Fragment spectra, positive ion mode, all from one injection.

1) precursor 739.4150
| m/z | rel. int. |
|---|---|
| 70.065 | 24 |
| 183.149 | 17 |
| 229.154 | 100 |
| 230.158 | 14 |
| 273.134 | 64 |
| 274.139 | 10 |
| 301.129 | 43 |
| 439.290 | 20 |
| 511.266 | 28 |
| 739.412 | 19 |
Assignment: Ion C37H55N8O8+, likely [M+H]+ of C37H54N8O8; structure open. RT = 8.7 min.
Fragment ions: m/z 70.065 C4H8N+; m/z 229.154 C11H21N2O3+; m/z 273.134 C14H17N4O2+; m/z 301.129 C15H17N4O3+; m/z 439.290 C22H39N4O5+; m/z 511.266 C26H35N6O5+; m/z 739.412 C37H55N8O8+ (precursor)

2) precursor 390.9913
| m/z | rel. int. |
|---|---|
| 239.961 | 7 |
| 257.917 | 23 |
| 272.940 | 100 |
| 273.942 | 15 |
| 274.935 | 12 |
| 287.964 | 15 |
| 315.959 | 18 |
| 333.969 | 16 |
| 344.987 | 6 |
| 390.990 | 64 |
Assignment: Likely inorganic or metal-containing ion. RT = 8.7 min

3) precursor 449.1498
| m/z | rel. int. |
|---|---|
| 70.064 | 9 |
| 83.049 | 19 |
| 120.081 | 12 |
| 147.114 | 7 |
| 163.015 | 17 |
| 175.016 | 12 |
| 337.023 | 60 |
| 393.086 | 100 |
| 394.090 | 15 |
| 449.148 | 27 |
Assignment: Precursor loses C4H8 to 393.086. By mass alone: 83.049 C5H7O+. Formula: undetermined. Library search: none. RT = 9.0 min

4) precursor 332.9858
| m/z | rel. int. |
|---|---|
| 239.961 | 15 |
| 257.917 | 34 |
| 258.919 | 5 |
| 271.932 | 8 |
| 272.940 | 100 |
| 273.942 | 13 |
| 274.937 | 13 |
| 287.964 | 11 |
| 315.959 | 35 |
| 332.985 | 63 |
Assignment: Likely inorganic or metal-containing ion. RT = 8.7 min

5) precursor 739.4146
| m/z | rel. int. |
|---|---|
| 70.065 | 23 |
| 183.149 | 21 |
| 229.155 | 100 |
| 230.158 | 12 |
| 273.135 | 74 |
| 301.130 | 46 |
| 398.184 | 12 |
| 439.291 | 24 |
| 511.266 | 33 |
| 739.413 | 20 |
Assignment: Ion C37H55N8O8+, likely [M+H]+ of C37H54N8O8; structure open. Class: Carboxylic acids and derivatives. RT = 8.7 min.
Fragment ions: m/z 70.065 C4H8N+; m/z 229.155 C11H21N2O3+; m/z 273.135 C14H17N4O2+; m/z 301.130 C15H17N4O3+; m/z 511.266 C26H35N6O5+; m/z 739.413 C37H55N8O8+ (precursor)

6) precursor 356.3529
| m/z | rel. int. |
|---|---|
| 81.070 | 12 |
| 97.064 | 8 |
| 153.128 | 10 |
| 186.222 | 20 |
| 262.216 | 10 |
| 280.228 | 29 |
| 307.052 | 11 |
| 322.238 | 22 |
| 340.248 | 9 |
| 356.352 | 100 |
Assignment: Tentative composition C22H46NO2+. RT = 9.2 min

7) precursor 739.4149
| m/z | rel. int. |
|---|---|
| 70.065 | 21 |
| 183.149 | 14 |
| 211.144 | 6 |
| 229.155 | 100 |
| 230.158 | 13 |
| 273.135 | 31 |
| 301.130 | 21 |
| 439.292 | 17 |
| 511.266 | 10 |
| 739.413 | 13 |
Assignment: Ion C37H55N8O8+, likely [M+H]+ of C37H54N8O8; structure open. Class: Carboxylic acids and derivatives. RT = 9.3 min.
Fragment ions: m/z 70.065 C4H8N+; m/z 211.144 C11H19N2O2+; m/z 229.155 C11H21N2O3+; m/z 273.135 C14H17N4O2+; m/z 301.130 C15H17N4O3+; m/z 511.266 C26H35N6O5+; m/z 739.413 C37H55N8O8+ (precursor)

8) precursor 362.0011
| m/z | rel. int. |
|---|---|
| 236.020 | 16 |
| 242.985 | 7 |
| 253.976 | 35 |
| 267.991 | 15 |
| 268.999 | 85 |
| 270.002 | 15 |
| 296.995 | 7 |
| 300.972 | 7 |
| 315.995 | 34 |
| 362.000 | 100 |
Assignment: Likely metal adduct ion. RT = 9.6 min

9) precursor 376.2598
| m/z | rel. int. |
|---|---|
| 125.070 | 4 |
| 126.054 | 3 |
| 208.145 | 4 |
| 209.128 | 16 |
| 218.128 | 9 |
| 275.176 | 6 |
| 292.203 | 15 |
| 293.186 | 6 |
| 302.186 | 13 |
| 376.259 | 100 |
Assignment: [M+H]+ of C21H33N3O3, probably CC(C)(C)C(=O)Nc1cc(NC(=O)C(C)(C)C)cc(NC(=O)C(C)(C)C)c1. Class: Benzene and substituted derivatives. RT = 9.7 min.
Structure candidates for C21H33N3O3 [M+H]+, most likely first: 70% CC(C)(C)C(=O)Nc1cc(NC(=O)C(C)(C)C)cc(NC(=O)C(C)(C)C)c1; 30% something else
Fragment ions: m/z 125.070 C6H9N2O+; m/z 126.054 C6H8NO2+; m/z 208.145 C11H18N3O+ (loss of C10H16O2); m/z 209.128 C11H17N2O2+ (loss of C10H17NO); m/z 218.128 C12H16N3O+ (loss of C9H18O2); m/z 275.176 C16H23N2O2+ (piece *c1cc(NC(=O)C(C)(C)C)cc(NC(=O)C(C)(C)C)c1); m/z 292.203 C16H26N3O2+ (piece *Nc1cc(NC(=O)C(C)(C)C)cc(NC(=O)C(C)(C)C)c1); m/z 293.186 C16H25N2O3+ (loss of C5H9N); m/z 302.186 C17H24N3O2+ (loss of C4H10O); m/z 376.259 C21H34N3O3+ (precursor)

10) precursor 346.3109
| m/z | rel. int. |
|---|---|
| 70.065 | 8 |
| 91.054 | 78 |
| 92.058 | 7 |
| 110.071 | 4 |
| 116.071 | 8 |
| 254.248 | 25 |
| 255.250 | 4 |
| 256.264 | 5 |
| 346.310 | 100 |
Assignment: Ion C23H40NO+, likely [M]+ of C23H40NO; structure open. RT = 9.6 min.
Structure candidates for C23H40NO [M]+, most likely first: 51% CC(=O)CCCCCCCCCCCC[N+](C)(C)Cc1ccccc1; 49% something else
Fragment ions: m/z 70.065 C4H8N+; m/z 91.054 C7H7+; m/z 254.248 C16H32NO+ (loss of C7H8); m/z 256.264 C16H34NO+ (loss of C7H6); m/z 346.310 C23H40NO+ (precursor)

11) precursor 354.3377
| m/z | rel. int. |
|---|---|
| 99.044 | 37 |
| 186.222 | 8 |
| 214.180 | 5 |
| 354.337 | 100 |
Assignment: Tentative composition C22H44NO2+. A better scan would help confirm this. RT = 9.5 min.
Fragment ions: m/z 99.044 C5H7O2+; m/z 186.222 C12H28N+ (loss of C10H16O2); m/z 214.180 C12H24NO2+ (loss of C10H20); m/z 354.337 C22H44NO2+ (precursor)

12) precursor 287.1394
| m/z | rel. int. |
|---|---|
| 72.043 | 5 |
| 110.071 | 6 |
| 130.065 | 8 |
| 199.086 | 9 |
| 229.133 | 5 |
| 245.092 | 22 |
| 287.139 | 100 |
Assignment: Tentative composition C16H19N2O3+. RT = 9.1 min.
Fragment ions: m/z 72.043 C3H6NO+; m/z 130.065 C9H8N+ (loss of C7H11NO3); m/z 199.086 C12H11N2O+ (loss of C4H8O2); m/z 229.133 C14H17N2O+ (loss of C2H2O2); m/z 245.092 C13H13N2O3+ (loss of C3H6); m/z 287.139 C16H19N2O3+ (precursor)

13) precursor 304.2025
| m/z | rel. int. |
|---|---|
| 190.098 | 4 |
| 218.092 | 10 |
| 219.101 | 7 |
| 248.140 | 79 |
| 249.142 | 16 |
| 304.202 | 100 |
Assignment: Ion C17H26N3O2+, likely [M+H]+ of C17H25N3O2; structure open. RT = 8.6 min.
Fragment ions: m/z 218.092 C11H12N3O2+ (loss of C6H14); m/z 248.140 C13H18N3O2+ (loss of C4H8); m/z 304.202 C17H26N3O2+ (precursor)

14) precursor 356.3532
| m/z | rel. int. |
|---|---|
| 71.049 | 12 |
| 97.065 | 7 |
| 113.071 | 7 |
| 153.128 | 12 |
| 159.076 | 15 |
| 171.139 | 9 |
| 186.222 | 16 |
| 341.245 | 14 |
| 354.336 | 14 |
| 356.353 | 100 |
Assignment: Tentative composition C22H46NO2+. A better scan would help confirm this. RT = 9.6 min.
Fragment ions: m/z 71.049 C4H7O+; m/z 97.065 C6H9O+; m/z 153.128 C10H17O+; m/z 186.222 C12H28N+ (loss of C10H18O2); m/z 356.353 C22H46NO2+ (precursor)

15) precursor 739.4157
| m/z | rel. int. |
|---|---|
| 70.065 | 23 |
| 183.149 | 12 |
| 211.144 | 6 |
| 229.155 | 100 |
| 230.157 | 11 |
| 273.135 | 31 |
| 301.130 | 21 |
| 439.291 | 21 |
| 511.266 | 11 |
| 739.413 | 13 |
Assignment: Ion C37H55N8O8+, likely [M+H]+ of C37H54N8O8; structure open. Class: Carboxylic acids and derivatives. RT = 9.2 min.
Fragment ions: m/z 70.065 C4H8N+; m/z 211.144 C11H19N2O2+; m/z 229.155 C11H21N2O3+; m/z 273.135 C14H17N4O2+; m/z 301.130 C15H17N4O3+; m/z 439.291 C22H39N4O5+; m/z 511.266 C26H35N6O5+; m/z 739.413 C37H55N8O8+ (precursor)

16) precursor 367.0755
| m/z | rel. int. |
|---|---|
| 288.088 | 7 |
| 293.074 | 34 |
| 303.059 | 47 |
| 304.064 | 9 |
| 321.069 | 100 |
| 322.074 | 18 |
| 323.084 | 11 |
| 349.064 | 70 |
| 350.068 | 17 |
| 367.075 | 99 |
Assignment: Ion C19H15N2O4S+, likely [M+H]+ of C19H14N2O4S; structure open. RT = 8.9 min.
Fragment ions: m/z 293.074 C17H13N2OS+ (loss of C2H2O3); m/z 303.059 C18H11N2OS+ (loss of CH2O2 + H2O); m/z 321.069 C18H13N2O2S+ (loss of CH2O2); m/z 323.084 C18H15N2O2S+ (loss of CO2); m/z 349.064 C19H13N2O3S+ (loss of H2O); m/z 367.075 C19H15N2O4S+ (precursor)

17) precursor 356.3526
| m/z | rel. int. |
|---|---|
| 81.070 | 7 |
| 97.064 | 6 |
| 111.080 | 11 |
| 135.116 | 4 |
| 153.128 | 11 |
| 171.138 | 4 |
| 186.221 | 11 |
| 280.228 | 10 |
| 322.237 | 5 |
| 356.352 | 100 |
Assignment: The ion is C22H46NO2+. RT = 9.3 min.
Fragment ions: m/z 81.070 C6H9+; m/z 97.064 C6H9O+; m/z 111.080 C7H11O+; m/z 135.116 C10H15+; m/z 171.138 C10H19O2+ (loss of C12H27N); m/z 186.221 C12H28N+ (loss of C10H18O2); m/z 356.352 C22H46NO2+ (precursor)

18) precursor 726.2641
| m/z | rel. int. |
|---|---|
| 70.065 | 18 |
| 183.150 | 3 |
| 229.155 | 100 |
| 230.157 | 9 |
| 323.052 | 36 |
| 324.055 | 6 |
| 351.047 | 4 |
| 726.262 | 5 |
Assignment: By mass alone: 70.065 C4H8N+. Commonly read as 70.065 (proline immonium), though other structures fit. Ranked ion formulas (unconfirmed): C37H41N3NaO11+ (87% of fragment height). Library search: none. RT = 9.3 min

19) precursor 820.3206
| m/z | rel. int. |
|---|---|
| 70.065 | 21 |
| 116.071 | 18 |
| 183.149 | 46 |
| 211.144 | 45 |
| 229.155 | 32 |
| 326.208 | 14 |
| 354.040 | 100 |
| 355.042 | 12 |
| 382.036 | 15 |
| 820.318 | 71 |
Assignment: By mass alone: 116.071 C5H10NO2+, 70.065 C4H8N+. Commonly read as 70.065 (proline immonium), though other structures fit. Formula: undetermined. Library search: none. RT = 8.8 min

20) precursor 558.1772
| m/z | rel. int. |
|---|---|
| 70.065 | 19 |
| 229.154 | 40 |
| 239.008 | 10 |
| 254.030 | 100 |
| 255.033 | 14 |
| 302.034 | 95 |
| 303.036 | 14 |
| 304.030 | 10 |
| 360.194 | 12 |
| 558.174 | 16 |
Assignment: Ion C24H36N3O6S3+, likely [M+H]+ of C24H35N3O6S3; structure open. RT = 9.1 min.
Fragment ions: m/z 70.065 C4H8N+; m/z 229.154 C11H21N2O3+; m/z 254.030 C11H12NO2S2+; m/z 304.030 C11H14NO5S2+; m/z 360.194 C16H30N3O4S+ (loss of C8H6O2S2); m/z 558.174 C24H36N3O6S3+ (precursor)

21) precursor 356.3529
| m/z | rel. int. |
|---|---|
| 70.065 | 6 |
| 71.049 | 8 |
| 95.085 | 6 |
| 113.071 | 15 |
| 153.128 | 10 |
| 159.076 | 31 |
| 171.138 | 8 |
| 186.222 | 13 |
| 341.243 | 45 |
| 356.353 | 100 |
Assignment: Tentative composition C22H46NO2+. A better scan would help confirm this. RT = 9.6 min

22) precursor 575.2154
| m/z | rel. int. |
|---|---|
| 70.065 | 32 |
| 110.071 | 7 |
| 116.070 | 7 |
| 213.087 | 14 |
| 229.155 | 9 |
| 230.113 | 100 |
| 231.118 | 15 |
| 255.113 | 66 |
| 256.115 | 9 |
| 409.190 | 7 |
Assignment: By mass alone: 116.070 C5H10NO2+, 110.071 C5H8N3+, 70.065 C4H8N+. Commonly read as 70.065 (proline immonium), though other structures fit. Formula: undetermined. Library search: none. RT = 8.7 min

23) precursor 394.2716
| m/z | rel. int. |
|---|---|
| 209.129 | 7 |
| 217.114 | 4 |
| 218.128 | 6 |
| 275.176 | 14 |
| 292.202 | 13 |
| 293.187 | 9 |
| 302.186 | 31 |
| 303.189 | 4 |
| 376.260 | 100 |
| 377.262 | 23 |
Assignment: Ion C21H36N3O4+, likely [M+H]+ of C21H35N3O4; structure open. RT = 9.5 min.
Structure candidates for C21H35N3O4 [M+H]+, most likely first: 10% CC(C)(C)C(=O)NCC1OC(Cc2cc(CN3CCCCC3)on2)CCC1O (in silico); 90% something else
Fragment ions: m/z 209.129 C11H17N2O2+ (loss of C10H19NO2); m/z 218.128 C12H16N3O+ (loss of C9H20O3); m/z 275.176 C16H23N2O2+ (loss of C5H13NO2); m/z 292.202 C16H26N3O2+ (loss of C5H10O2); m/z 376.260 C21H34N3O3+ (loss of H2O)

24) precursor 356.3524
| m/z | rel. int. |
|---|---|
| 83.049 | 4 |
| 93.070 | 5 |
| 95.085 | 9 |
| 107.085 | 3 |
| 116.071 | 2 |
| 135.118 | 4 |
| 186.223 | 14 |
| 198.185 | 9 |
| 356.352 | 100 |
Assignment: The ion is C22H46NO2+. RT = 9.0 min.
Structure candidates for C22H46NO2 [M]+, most likely first: 15% CCCCCCCCCC[N+](C)(C)CCCCCCCCCC(=O)O (in silico); 85% something else
Fragment ions: m/z 83.049 C5H7O+; m/z 93.070 C7H9+; m/z 95.085 C7H11+; m/z 107.085 C8H11+; m/z 116.071 C5H10NO2+; m/z 135.118 C10H15+; m/z 198.185 C12H24NO+ (loss of C10H22O); m/z 356.352 C22H46NO2+ (precursor)

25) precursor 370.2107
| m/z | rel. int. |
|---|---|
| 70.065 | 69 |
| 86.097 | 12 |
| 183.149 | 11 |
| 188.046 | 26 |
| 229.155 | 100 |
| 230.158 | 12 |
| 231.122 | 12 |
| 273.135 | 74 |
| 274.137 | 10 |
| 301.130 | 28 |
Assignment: By mass alone: 86.097 C5H12N+, 70.065 C4H8N+. Commonly read as 70.065 (proline immonium), though other structures fit. Formula: undetermined. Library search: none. RT = 9.3 min

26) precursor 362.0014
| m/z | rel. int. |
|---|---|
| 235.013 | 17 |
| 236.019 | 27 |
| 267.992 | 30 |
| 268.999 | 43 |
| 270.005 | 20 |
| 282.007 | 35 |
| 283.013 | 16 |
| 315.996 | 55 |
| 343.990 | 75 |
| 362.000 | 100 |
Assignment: Likely metal adduct ion. RT = 9.4 min

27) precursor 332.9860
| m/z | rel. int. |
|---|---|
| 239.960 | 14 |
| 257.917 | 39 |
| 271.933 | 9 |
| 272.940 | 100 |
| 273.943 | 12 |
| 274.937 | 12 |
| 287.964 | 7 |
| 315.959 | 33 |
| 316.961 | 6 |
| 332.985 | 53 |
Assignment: Likely inorganic or metal-containing ion. RT = 8.8 min

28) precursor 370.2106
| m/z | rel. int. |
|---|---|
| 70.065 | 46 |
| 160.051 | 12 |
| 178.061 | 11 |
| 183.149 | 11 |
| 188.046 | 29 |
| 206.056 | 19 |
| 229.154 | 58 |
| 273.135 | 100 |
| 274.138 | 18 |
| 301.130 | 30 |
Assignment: By mass alone: 70.065 C4H8N+. Commonly read as 70.065 (proline immonium), though other structures fit. Formula: undetermined. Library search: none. RT = 8.7 min

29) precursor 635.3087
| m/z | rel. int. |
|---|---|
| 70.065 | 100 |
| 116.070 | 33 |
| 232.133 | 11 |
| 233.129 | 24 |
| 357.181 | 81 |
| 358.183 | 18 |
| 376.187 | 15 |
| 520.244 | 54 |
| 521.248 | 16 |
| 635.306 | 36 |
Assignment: Ion C34H43N4O8+, likely [M+H]+ of C34H42N4O8; structure open. RT = 8.8 min.
Fragment ions: m/z 70.065 C4H8N+; m/z 116.070 C5H10NO2+; m/z 232.133 C14H18NO2+; m/z 233.129 C13H17N2O2+; m/z 357.181 C20H25N2O4+; m/z 376.187 C19H26N3O5+; m/z 520.244 C29H34N3O6+ (loss of C5H9NO2); m/z 635.306 C34H43N4O8+ (precursor)

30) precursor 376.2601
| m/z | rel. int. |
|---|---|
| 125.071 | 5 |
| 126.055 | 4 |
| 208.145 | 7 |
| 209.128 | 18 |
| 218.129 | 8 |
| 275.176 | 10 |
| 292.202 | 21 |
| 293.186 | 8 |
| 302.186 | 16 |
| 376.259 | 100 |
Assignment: [M+H]+ of C21H33N3O3, probably CC(C)(C)C(=O)Nc1cc(NC(=O)C(C)(C)C)cc(NC(=O)C(C)(C)C)c1. Class: Benzene and substituted derivatives. RT = 9.4 min.
Structure candidates for C21H33N3O3 [M+H]+, most likely first: 71% CC(C)(C)C(=O)Nc1cc(NC(=O)C(C)(C)C)cc(NC(=O)C(C)(C)C)c1; 29% something else
Fragment ions: m/z 125.071 C6H9N2O+; m/z 126.055 C6H8NO2+; m/z 208.145 C11H18N3O+ (loss of C10H16O2); m/z 209.128 C11H17N2O2+ (loss of C10H17NO); m/z 218.129 C12H16N3O+ (loss of C9H18O2); m/z 275.176 C16H23N2O2+ (piece *c1cc(NC(=O)C(C)(C)C)cc(NC(=O)C(C)(C)C)c1); m/z 292.202 C16H26N3O2+ (piece *Nc1cc(NC(=O)C(C)(C)C)cc(NC(=O)C(C)(C)C)c1); m/z 293.186 C16H25N2O3+ (loss of C5H9N); m/z 302.186 C17H24N3O2+ (loss of C4H10O); m/z 376.259 C21H34N3O3+ (precursor)

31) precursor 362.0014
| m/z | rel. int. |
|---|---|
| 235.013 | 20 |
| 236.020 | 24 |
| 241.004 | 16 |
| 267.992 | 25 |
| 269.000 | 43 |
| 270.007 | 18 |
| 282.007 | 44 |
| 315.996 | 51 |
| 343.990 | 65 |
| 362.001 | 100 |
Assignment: Likely metal adduct ion. RT = 9.4 min

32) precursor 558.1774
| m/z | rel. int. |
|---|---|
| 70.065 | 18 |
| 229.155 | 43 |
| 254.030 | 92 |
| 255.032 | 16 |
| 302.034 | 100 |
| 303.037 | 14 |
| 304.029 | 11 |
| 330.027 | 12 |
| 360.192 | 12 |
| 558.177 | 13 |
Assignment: Ion C24H36N3O6S3+, likely [M+H]+ of C24H35N3O6S3; structure open. RT = 9.1 min.
Fragment ions: m/z 70.065 C4H8N+; m/z 229.155 C11H21N2O3+; m/z 254.030 C11H12NO2S2+; m/z 330.027 C13H16NO3S3+; m/z 558.177 C24H36N3O6S3+ (precursor)

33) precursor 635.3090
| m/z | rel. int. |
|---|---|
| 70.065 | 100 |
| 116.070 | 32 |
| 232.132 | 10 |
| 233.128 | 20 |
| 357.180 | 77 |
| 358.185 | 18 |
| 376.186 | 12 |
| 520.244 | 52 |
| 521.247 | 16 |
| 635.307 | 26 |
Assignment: Ion C34H43N4O8+, likely [M+H]+ of C34H42N4O8; structure open. RT = 8.8 min.
Fragment ions: m/z 70.065 C4H8N+; m/z 116.070 C5H10NO2+; m/z 232.132 C14H18NO2+; m/z 233.128 C13H17N2O2+; m/z 357.180 C20H25N2O4+; m/z 376.186 C19H26N3O5+; m/z 520.244 C29H34N3O6+ (loss of C5H9NO2); m/z 635.307 C34H43N4O8+ (precursor)

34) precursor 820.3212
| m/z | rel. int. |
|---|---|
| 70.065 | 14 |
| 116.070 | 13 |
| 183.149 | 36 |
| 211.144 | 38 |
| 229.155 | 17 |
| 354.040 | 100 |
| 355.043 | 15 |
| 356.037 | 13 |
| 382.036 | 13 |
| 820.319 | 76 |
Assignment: By mass alone: 116.070 C5H10NO2+, 70.065 C4H8N+. Formula: undetermined. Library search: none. RT = 8.8 min

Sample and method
Source: Burkholderia
Instrument: impact
This injection: genotype: hmgA variant; medium: LB; extract: solid-phase extraction; strain: Burkholderia cenocepacia K56-2
Dataset: Burkholderia trimethoprim LB
Tags: Burkholderia, Trimethoprim
Accession: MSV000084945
